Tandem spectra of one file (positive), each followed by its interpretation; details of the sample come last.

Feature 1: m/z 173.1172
very strong (over 70%) | 155.106 [C9H15O2+ loss of H2O]
strong (30 to 70%) | 113.097 [C7H13O+ loss of C2H4O2]
medium (10 to 30%) | 173.121, 156.110, 137.094, 119.082, 109.099, 109.064 [C7H9O+ loss of C2H8O2], 99.044 [C5H7O2+ loss of C4H10O], 95.085 [C7H11+ loss of C2H6O3]
Annotation: C9H17O3+; most likely C9H16O3 as [M+H]+. No structure assigned. Class: Lactones. (p = 0.83). RT 3.9 min.

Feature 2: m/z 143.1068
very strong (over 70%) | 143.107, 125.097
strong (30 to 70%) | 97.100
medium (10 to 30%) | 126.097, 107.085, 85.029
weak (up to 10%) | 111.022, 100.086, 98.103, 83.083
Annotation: Composition C8H15O2+; not identified further. This scan alone may not settle the call. RT 3.7 min.

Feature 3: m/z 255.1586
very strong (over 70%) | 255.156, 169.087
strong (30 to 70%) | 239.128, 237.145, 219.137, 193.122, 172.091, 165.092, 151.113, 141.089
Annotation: Mass differences fit 2 H2O to 219.137. Small ions: 169.087 C9H13O3+, 165.092 C10H13O2+, 151.113 C10H15O+. Formula: undetermined. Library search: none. RT 3.9 min.

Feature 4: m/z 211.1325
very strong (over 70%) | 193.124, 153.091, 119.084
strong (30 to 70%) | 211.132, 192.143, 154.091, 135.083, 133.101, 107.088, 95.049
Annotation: Small ions: 133.101 C10H13+, 95.049 C6H7O+. Formula: undetermined. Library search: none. RT 3.8 min.

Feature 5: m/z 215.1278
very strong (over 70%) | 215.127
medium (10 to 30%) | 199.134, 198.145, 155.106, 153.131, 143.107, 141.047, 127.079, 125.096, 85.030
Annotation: Tentative composition C11H19O4+. Much of the strong signal is not assigned to this ion. RT 3.7 min.

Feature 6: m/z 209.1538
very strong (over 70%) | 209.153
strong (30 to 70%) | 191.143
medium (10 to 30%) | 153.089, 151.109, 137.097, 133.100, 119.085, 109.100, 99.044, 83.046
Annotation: Composition C13H21O2+; not identified further. This scan alone may not settle the call. RT 3.9 min.

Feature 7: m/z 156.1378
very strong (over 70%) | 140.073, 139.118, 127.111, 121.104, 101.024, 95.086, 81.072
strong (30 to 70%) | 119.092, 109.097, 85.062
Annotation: Composition C9H18NO+; not identified further. This scan alone may not settle the call. Much of the strong signal is not assigned to this ion. RT 3.7 min.

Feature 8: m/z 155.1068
very strong (over 70%) | 155.106 [C9H15O2+ (precursor)]
strong (30 to 70%) | 95.085 [C7H11+ loss of C2H4O2]
medium (10 to 30%) | 137.096 [C9H13O+ loss of H2O], 119.085 [C9H11+ loss of 2 H2O], 109.101 [C8H13+ loss of CH2O2], 85.027
weak (up to 10%) | 127.113, 113.058, 101.059 [C5H9O2+ loss of C4H6], 93.069 [C7H9+ loss of C2H6O2]
Annotation: C9H15O2+; most likely C9H14O2 as [M+H]+. No structure assigned. (p = 0.90). RT 3.9 min.
Chance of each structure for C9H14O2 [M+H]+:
- 5-pent-1-enyloxolan-2-one, CCCC=CC1CCC(=O)O1 (14%)
- 5-(3-methylbut-1-enyl)oxolan-2-one, CC(C)C=CC1CCC(=O)O1 (4%)
- not listed (82%)

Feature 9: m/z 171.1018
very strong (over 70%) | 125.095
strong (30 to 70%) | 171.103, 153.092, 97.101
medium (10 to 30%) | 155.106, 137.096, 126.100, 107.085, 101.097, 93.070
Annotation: Composition C9H15O3+; not identified further. RT 3.6 min.

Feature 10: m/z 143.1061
very strong (over 70%) | 125.096 [C8H13O+ loss of H2O]
strong (30 to 70%) | 143.107 [C8H15O2+ (precursor)], 97.102 [C7H13+ loss of CH2O2]
medium (10 to 30%) | 126.098, 125.061, 107.085 [C8H11+ loss of 2 H2O], 81.067
weak (up to 10%) | 115.082, 98.103, 83.083
Annotation: C8H15O2+; most likely C8H14O2 as [M+H]+. No structure assigned. This scan alone may not settle the call. (p = 0.81). RT 3.7 min.
Chance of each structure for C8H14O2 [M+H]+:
- gamma-Octanolactone, CCCCC1CCC(=O)O1 (8%)
- 3,6-Octanedione, CCC(=O)CCC(=O)CC (3%)
- 6-methylheptane-2,5-dione, CC(=O)CCC(=O)C(C)C (3%)
- 3-methylheptane-2,6-dione, CC(=O)CCC(C)C(C)=O (3%)
- 2,5-Octanedione, CCCC(=O)CCC(C)=O (3%)
- not listed (80%)

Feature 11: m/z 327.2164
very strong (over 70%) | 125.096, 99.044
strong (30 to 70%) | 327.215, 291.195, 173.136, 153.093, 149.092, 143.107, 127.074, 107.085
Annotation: Tentative composition C18H31O5+. RT 3.7 min.

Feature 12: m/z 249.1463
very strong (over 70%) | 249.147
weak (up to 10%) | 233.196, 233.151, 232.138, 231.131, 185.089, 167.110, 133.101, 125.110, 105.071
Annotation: [M+Na]+ of C13H22O3; best candidate, uncertain: Methyl dihydrojasmonate, CCCCCC1C(=O)CCC1CC(=O)OC. RT 3.8 min.

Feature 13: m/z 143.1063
very strong (over 70%) | 143.106 [C8H15O2+ (precursor)], 125.095 [C8H13O+ loss of H2O]
medium (10 to 30%) | 97.101 [C7H13+ loss of CH2O2], 97.065 [C6H9O+ loss of C2H6O], 83.087
weak (up to 10%) | 126.101, 101.103, 91.057, 85.063, 84.091
Annotation: C8H15O2+; most likely C8H14O2 as [M+H]+. No structure assigned. This scan alone may not settle the call. (p = 0.90). RT 3.7 min.
Chance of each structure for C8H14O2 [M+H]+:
- gamma-Octanolactone, CCCCC1CCC(=O)O1 (9%)
- 3,6-Octanedione, CCC(=O)CCC(=O)CC (4%)
- 6-methylheptane-2,5-dione, CC(=O)CCC(=O)C(C)C (3%)
- 3-methylheptane-2,6-dione, CC(=O)CCC(C)C(C)=O (3%)
- 2,5-Octanedione, CCCC(=O)CCC(C)=O (3%)
- not listed (78%)

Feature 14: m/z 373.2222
very strong (over 70%) | 211.169 [C13H23O2+ loss of C6H10O5]
strong (30 to 70%) | 193.160 [C13H21O+ loss of C6H12O6]
medium (10 to 30%) | 373.217, 212.170, 194.165, 175.150, 135.117 [C10H15+], 119.083, 109.100, 109.063
Annotation: C19H33O7+; most likely C19H32O7 as [M+H]+. No structure assigned. This scan alone may not settle the call. (p = 0.77). RT 3.6 min.

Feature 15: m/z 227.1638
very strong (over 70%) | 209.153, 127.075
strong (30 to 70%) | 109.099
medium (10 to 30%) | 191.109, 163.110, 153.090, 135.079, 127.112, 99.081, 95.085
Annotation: Composition C13H23O3+; not identified further. RT 4.0 min.

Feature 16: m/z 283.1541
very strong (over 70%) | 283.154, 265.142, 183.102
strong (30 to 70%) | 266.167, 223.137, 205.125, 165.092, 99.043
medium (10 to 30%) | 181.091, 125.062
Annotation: C15H23O5+; most likely C15H22O5 as [M+H]+. No structure assigned. RT 3.6 min.

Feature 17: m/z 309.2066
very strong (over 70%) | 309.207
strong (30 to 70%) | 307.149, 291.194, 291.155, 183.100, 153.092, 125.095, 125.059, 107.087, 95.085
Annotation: Tentative composition C18H29O4+. This scan alone may not settle the call. RT 3.7 min.

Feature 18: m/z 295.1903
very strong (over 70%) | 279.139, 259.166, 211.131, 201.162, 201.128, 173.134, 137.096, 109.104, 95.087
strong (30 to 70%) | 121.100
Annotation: Tentative composition C17H27O4+. This scan alone may not settle the call. RT 3.7 min.

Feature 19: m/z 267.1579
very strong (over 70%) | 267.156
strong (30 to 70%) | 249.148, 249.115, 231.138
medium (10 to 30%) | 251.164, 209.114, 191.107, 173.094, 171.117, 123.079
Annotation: Mass differences fit H2O to 249.148. Formula: undetermined. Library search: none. RT 3.7 min.

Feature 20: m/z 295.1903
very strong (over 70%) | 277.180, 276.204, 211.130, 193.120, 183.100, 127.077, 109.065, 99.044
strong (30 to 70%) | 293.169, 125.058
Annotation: Composition C17H27O4+; not identified further. RT 3.8 min.

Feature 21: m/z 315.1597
very strong (over 70%) | 107.049 [C7H7O+]
strong (30 to 70%) | 133.064 [C9H9O+ loss of C10H14O3]
medium (10 to 30%) | 297.146, 191.107 [C12H15O2+ loss of C7H8O2], 177.091 [C11H13O2+ loss of C8H10O2], 149.061, 134.066, 108.052
weak (up to 10%) | 313.235, 97.103
Annotation: C19H23O4+; most likely C19H22O4 as [M+H]+. No structure assigned. This scan alone may not settle the call. (p = 0.73). RT 3.6 min.
Chance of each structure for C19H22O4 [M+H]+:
- Oc1ccc2cc1-c1cc(ccc1O)CCC(O)CC(O)CC2 (18%)
- not listed (82%)

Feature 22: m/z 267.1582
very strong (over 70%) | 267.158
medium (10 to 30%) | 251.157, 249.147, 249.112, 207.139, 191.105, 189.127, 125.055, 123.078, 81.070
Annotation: Tentative composition C15H23O4+. RT 3.7 min.

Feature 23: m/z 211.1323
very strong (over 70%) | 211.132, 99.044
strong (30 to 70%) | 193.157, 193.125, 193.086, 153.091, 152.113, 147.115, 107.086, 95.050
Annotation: Tentative composition C12H19O3+. Much of the strong signal is not assigned to this ion. RT 3.7 min.

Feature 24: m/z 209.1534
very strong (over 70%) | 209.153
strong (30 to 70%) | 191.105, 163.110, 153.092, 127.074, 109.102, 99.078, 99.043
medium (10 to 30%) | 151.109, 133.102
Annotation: Composition C13H21O2+; not identified further. This scan alone may not settle the call. RT 3.8 min.

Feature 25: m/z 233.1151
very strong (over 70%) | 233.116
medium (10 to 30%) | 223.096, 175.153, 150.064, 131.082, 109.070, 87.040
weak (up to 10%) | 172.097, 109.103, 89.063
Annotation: Tentative composition C12H18NaO3+. RT 3.8 min.

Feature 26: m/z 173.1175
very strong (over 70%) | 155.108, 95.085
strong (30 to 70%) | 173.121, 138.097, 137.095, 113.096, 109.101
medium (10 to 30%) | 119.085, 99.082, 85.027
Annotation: Composition C9H17O3+; not identified further. This scan alone may not settle the call. RT 3.9 min.

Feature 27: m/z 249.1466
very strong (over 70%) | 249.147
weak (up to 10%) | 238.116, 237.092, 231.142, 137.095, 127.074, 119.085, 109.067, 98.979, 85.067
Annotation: Tentative composition C13H22NaO3+. This scan alone may not settle the call. RT 3.8 min.

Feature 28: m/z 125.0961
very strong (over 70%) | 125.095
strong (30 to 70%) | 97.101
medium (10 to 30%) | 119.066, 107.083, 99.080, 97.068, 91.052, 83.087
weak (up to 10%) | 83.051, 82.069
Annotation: C8H13O+; most likely C8H12O as [M+H]+. No structure assigned. RT 3.8 min.

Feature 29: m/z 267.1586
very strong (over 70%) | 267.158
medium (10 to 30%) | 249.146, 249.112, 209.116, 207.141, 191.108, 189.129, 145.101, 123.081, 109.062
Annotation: Tentative composition C15H23O4+. This scan alone may not settle the call. RT 3.7 min.

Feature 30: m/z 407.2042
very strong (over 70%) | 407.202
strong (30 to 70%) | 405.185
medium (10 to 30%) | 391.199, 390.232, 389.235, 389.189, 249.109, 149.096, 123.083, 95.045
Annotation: Tentative composition C20H32NaO7+. This spectrum alone may not be enough to confirm it. RT 4.0 min.

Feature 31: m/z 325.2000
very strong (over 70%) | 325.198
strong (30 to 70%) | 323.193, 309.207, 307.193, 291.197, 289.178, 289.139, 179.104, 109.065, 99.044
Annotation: Mass differences fit 2 H2O to 289.178. Formula: undetermined. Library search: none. RT 3.6 min.

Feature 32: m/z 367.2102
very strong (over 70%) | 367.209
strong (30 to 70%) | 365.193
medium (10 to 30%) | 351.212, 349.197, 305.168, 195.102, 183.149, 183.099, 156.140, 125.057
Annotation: Tentative composition C18H32NaO6+. This spectrum alone may not be enough to confirm it. RT 3.6 min.

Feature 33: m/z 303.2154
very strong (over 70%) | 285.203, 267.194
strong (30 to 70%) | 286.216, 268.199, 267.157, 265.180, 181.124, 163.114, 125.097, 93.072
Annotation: Tentative composition C16H31O5+. This scan alone may not settle the call. Much of the strong signal is not assigned to this ion. RT 3.7 min.

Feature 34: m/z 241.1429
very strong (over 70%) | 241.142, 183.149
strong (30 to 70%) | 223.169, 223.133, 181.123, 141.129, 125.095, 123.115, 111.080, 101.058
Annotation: Tentative composition C13H21O4+. This scan alone may not settle the call. Much of the strong signal is not assigned to this ion. RT 3.8 min.

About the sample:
Listed for the study as a whole: Homo sapiens, environmental samples
Acquired on: maXis
Preparation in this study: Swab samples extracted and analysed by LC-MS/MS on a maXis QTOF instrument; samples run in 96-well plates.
Material: house wall surface
Data set: Amazon skin and environmental samples
Keywords: Amazon, skin, environment
Repository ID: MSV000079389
